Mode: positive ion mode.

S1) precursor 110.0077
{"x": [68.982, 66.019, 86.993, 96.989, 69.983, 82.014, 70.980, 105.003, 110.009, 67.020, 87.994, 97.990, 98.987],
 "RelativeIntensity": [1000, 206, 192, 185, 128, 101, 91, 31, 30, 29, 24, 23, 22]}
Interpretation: Reads as magnesium adduct ion (MgC3H4NO2+). Estimated probability 0.73. Observed at 1.1 min.

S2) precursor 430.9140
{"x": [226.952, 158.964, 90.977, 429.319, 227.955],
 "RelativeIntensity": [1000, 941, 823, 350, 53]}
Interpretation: Reads as inorganic or metal-containing ion. Estimated probability 0.80. Observed at 21.7 min.

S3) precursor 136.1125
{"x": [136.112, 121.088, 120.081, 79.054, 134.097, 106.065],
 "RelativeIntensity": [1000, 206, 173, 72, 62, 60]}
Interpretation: Ion formula C9H14N+; adduct and structure open. This scan alone may not settle the call. Estimated probability 0.95. Observed at 26.9 min.
Assigned peaks: 79.054: C6H7+ (C3H7N lost); 106.065: C7H8N+ (C2H6 lost); 120.081: C8H10N+ (CH4 lost); 121.088: C8H11N+•; 136.112: C9H14N+ precursor

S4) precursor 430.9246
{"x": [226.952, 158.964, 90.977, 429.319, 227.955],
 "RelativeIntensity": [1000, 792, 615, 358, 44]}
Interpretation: Reads as inorganic or metal-containing ion. Estimated probability 0.65. Observed at 24.8 min.

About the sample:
Organism or sample type: Pseudo-nitzschia multistriata
Acquired on: Bruker Daltonics maXis series
Material: cell pellet endo-metabolites
Medium: artificial sea water
Dataset: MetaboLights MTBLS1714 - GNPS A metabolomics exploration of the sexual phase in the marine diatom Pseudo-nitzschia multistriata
Tags: GNPS Metabolomics MetaboLights
MassIVE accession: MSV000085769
